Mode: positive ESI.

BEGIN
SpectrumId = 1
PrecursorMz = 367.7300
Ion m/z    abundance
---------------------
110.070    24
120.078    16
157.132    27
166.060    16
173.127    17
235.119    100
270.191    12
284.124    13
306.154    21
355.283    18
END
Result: Small ions: 110.070 C5H8N3+. Commonly read as 110.070 (histidine immonium), though other structures fit. It comes off at 222 s.

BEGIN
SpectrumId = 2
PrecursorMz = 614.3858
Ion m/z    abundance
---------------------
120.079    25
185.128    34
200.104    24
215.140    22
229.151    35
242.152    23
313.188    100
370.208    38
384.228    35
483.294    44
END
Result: Tentatively CCC(C)C(NC(=O)C(NC(=O)C(C)NC(=O)C(C)N)C(C)C)C(=O)NC(CCC(N)=O)C(=O)NC(CC(C)C)C(=O)O or a related isomer (C28H51N7O8, [M+H]+). Class: Carboxylic acids and derivatives. It comes off at 221 s.
Annotated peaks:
370.208 = C16H28N5O5+
313.188 = C19H25N2O2+
242.152 = C16H20NO+
215.140 = C13H17N3+•
185.128 = C9H17N2O2+

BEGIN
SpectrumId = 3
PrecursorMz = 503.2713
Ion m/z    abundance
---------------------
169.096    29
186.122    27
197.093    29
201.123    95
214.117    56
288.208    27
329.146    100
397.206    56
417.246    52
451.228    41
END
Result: No confident match or formula. It comes off at 238 s.

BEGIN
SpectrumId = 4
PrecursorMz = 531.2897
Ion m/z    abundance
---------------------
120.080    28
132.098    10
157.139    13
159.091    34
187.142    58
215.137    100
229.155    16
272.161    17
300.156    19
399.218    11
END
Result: Small ions: 159.091 C10H11N2+, 120.080 C8H10N+. Commonly read as 159.091 (tryptophan immonium), 120.080 (phenylalanine immonium), though other structures fit. Ranked ion formulas (unconfirmed): C25H43N2O10+ (score 0.12, explains 73%). It comes off at 232 s.

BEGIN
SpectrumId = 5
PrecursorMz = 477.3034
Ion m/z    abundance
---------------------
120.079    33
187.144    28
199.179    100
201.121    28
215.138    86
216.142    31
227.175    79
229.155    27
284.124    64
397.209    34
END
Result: No annotation. It comes off at 230 s.

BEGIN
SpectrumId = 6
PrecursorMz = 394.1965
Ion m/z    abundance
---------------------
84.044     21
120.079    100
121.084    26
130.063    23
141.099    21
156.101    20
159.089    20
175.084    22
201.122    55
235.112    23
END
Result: Ion formula probably C19H28N3O6+. It comes off at 222 s.
Annotated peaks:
201.122 = C9H17N2O3+ (loss of C10H11NO3)
156.101 = C8H14NO2+
120.079 = C8H10N+
84.044 = C4H6NO+
Chance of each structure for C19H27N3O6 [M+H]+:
Glu-Val-Phe, CC(C)C(NC(=O)C(N)CCC(=O)O)C(=O)NC(Cc1ccccc1)C(=O)O (0.07)
Asp-Leu-Phe, CC(C)CC(NC(=O)C(N)CC(=O)O)C(=O)NC(Cc1ccccc1)C(=O)O (0.04)
Asp-Phe-Leu, CC(C)CC(NC(=O)C(Cc1ccccc1)NC(=O)C(N)CC(=O)O)C(=O)O (0.04)
other (0.85)

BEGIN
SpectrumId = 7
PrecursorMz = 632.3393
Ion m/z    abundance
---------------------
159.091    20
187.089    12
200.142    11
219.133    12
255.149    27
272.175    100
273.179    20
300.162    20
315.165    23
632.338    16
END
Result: Ion formula probably C30H46N7O8+. This scan alone may not settle the call. It comes off at 233 s.
Annotated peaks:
632.338 = C30H46N7O8+ precursor
315.165 = C13H23N4O5+
272.175 = C16H22N3O+
255.149 = C16H19N2O+
219.133 = C9H19N2O4+
200.142 = C14H18N+
159.091 = C10H11N2+

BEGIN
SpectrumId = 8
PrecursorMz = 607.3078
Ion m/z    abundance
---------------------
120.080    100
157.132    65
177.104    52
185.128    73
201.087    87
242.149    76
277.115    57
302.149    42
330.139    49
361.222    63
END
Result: Ion C28H43N6O9+, likely [M+H]+ of C28H42N6O9; structure open. It comes off at 218 s.
Annotated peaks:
330.139 = C12H20N5O6+
302.149 = C16H20N3O3+
242.149 = C11H20N3O3+
185.128 = C9H17N2O2+
157.132 = C8H17N2O+
120.080 = C8H10N+

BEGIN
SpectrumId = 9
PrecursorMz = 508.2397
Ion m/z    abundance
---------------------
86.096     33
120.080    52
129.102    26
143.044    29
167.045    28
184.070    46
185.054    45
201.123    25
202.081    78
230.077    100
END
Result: Small ions: 143.044 C5H7N2O3+, 120.080 C8H10N+, 86.096 C5H12N+. Commonly read as 120.080 (phenylalanine immonium), 86.096 (leucine or isoleucine immonium), though other structures fit. It comes off at 216 s.

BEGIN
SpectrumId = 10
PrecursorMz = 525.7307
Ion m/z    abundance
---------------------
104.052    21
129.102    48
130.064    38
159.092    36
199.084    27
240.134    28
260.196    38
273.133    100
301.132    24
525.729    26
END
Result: Small ions: 130.064 C9H8N+, 129.102 C6H13N2O+. Commonly read as 130.064 (indole methylene), though other structures fit. It comes off at 225 s.

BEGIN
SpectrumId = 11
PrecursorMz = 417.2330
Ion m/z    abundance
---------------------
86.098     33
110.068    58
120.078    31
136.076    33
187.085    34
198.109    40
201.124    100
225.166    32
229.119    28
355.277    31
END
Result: Small ions: 136.076 C8H10NO+. Commonly read as 136.076 (tyrosine immonium), though other structures fit. It comes off at 215 s.

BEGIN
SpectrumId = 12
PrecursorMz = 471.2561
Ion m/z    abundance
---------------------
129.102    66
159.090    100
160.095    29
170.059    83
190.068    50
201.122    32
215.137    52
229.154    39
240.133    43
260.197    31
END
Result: Ion formula probably C20H35N6O7+. The call may need more than this one scan. It comes off at 214 s.
Annotated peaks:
260.197 = C12H26N3O3+
240.133 = C11H18N3O3+
229.154 = C11H21N2O3+
215.137 = C10H19N2O3+
201.122 = C9H17N2O3+
170.059 = C11H8NO+
159.090 = C10H11N2+
129.102 = C6H13N2O+

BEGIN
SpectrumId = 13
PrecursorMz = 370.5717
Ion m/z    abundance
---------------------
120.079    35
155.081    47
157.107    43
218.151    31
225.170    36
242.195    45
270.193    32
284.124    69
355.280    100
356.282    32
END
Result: Unassigned. It comes off at 217 s.

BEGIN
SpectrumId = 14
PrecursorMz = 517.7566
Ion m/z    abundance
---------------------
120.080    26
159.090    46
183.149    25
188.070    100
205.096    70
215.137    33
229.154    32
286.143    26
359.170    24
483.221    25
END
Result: Small ions: 120.080 C8H10N+. Commonly read as 120.080 (phenylalanine immonium), though other structures fit. It comes off at 220 s.

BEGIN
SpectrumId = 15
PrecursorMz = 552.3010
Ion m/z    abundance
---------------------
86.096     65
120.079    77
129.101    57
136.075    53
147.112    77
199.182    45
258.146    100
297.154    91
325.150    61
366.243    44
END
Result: Ion formula probably C26H42N5O8+. This scan alone may not settle the call. It comes off at 216 s.
Annotated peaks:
325.150 = C14H21N4O5+
147.112 = C6H15N2O2+
136.075 = C8H10NO+
129.101 = C6H13N2O+
120.079 = C8H10N+
86.096 = C5H12N+

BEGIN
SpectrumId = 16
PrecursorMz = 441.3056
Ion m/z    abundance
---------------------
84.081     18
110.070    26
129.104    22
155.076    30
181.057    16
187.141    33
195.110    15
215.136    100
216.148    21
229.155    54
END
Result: Composition C22H41N4O5+; not identified further. This scan alone may not settle the call. It comes off at 214 s.

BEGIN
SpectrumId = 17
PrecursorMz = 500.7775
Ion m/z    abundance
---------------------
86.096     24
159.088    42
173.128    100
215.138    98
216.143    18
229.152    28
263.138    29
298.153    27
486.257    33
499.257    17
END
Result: Small ions: 86.096 C5H12N+. Commonly read as 86.096 (leucine or isoleucine immonium), though other structures fit. It comes off at 218 s.

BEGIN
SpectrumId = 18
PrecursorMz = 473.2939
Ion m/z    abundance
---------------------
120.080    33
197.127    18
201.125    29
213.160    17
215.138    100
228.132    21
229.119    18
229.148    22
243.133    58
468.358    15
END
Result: Ion formula probably C22H41N4O7+. The call may need more than this one scan. It comes off at 226 s.
Annotated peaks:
243.133 = C11H19N2O4+
229.119 = C13H15N3O+•
228.132 = C10H18N3O3+
215.138 = C10H19N2O3+
201.125 = C12H15N3+•
197.127 = C10H17N2O2+
120.080 = C8H10N+

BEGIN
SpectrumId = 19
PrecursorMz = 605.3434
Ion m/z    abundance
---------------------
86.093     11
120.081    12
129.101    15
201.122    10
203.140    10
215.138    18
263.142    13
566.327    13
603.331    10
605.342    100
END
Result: Small ions: 120.081 C8H10N+. Commonly read as 120.081 (phenylalanine immonium), though other structures fit. It comes off at 236 s.

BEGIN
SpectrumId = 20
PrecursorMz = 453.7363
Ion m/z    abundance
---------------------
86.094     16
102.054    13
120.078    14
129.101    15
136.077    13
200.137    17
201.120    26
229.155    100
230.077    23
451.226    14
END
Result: Small ions: 102.054 C4H8NO2+. It comes off at 218 s.

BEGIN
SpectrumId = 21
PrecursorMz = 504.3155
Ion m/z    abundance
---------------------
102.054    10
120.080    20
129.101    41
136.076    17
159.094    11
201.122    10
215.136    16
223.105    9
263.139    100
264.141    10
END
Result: Small ions: 136.076 C8H10NO+, 120.080 C8H10N+, 102.054 C4H8NO2+. Commonly read as 136.076 (tyrosine immonium), 120.080 (phenylalanine immonium), though other structures fit. It comes off at 214 s.

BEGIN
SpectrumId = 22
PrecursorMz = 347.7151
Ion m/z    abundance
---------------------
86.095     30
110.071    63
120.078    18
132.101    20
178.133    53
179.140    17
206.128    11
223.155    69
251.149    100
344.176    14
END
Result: Small ions: 86.095 C5H12N+. Commonly read as 86.095 (leucine or isoleucine immonium), though other structures fit. It comes off at 226 s.

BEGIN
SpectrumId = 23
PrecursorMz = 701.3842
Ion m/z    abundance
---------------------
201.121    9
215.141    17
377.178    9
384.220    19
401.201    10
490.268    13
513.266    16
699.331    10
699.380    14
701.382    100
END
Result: Ranked ion formulas (unconfirmed): C38H52F3N4O5+ (score 0.19, explains 76%). It comes off at 229 s.

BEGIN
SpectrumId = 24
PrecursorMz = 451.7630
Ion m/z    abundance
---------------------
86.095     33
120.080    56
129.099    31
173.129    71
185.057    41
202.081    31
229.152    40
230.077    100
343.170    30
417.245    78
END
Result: Small ions: 120.080 C8H10N+, 86.095 C5H12N+. Commonly read as 120.080 (phenylalanine immonium), 86.095 (leucine or isoleucine immonium), though other structures fit. It comes off at 226 s.

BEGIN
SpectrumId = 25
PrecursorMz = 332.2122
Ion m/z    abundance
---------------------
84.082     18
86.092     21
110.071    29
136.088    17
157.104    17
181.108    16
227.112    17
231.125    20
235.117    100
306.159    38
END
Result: No confident match or formula. It comes off at 218 s.

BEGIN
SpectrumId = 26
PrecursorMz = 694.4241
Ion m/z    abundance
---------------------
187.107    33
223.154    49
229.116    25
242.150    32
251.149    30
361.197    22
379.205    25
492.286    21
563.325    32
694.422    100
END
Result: Ion C32H56N9O8+, likely [M+H]+ of C32H55N9O8; structure open. It comes off at 228 s.
Annotated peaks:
694.422 = C32H56N9O8+ precursor
563.325 = C26H43N8O6+ (loss of C6H13NO2)
223.154 = C11H19N4O+
187.107 = C8H15N2O3+

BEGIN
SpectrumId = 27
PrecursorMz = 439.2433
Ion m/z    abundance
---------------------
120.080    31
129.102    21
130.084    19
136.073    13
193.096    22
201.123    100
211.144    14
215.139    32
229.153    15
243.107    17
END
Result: Ion formula probably C22H35N2O7+. This scan alone may not settle the call. It comes off at 228 s.
Annotated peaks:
229.153 = C11H21N2O3+
215.139 = C10H19N2O3+
211.144 = C11H19N2O2+
201.123 = C9H17N2O3+
193.096 = C10H13N2O2+
129.102 = C6H13N2O+
120.080 = C8H10N+

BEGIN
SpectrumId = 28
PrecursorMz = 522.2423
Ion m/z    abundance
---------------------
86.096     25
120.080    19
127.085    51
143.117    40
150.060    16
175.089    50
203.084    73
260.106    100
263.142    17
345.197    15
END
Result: Ion formula probably C21H40N5O6S2+. It comes off at 215 s.
Annotated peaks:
345.197 = C20H29N2OS+ (loss of CH11N3O5S)
175.089 = C7H15N2OS+
143.117 = C7H15N2O+
127.085 = C6H11N2O+
120.080 = C8H10N+
86.096 = C5H12N+

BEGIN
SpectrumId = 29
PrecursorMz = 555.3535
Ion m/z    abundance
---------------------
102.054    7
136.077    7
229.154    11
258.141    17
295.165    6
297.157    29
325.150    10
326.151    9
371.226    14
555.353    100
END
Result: Small ions: 102.054 C4H8NO2+. It comes off at 215 s.

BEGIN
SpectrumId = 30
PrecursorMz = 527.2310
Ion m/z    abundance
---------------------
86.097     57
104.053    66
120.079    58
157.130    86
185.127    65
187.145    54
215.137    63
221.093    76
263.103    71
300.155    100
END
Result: Small ions: 86.097 C5H12N+. Commonly read as 86.097 (leucine or isoleucine immonium), though other structures fit. It comes off at 231 s.

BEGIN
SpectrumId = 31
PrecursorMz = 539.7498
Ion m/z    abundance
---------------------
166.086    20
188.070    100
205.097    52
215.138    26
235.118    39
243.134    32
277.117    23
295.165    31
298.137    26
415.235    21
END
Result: Small ions: 166.086 C9H12NO2+. It comes off at 221 s.

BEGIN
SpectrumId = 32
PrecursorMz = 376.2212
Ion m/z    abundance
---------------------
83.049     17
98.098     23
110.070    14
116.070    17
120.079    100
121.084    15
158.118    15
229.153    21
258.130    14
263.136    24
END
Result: Ion formula probably C20H30N3O4+. This scan alone may not settle the call. It comes off at 222 s.

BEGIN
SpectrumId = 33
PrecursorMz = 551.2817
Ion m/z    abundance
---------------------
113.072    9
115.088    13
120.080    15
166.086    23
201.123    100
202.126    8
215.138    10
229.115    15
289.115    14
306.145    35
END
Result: Ion C25H39N6O8+, likely [M+H]+ of C25H38N6O8; structure open. It comes off at 223 s.
Annotated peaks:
229.115 = C8H15N5O3+•
215.138 = C10H19N2O3+
201.123 = C9H17N2O3+
166.086 = C9H12NO2+
120.080 = C8H10N+

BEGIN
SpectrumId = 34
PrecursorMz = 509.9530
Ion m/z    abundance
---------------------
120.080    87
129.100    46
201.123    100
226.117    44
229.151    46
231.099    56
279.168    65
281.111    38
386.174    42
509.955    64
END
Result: Small ions: 120.080 C8H10N+. Commonly read as 120.080 (phenylalanine immonium), though other structures fit. It comes off at 224 s.

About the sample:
Organism or sample type: Homo sapiens
Mass spectrometer: maXis
Preparation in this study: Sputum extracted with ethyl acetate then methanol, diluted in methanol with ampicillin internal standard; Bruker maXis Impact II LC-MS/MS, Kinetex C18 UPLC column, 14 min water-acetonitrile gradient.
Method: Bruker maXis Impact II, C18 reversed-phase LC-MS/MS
Clinical group: cystic fibrosis
Extract: ethyl acetate and methanol
Material: sputum
Data set: Longitudinal CF Sputum Samples
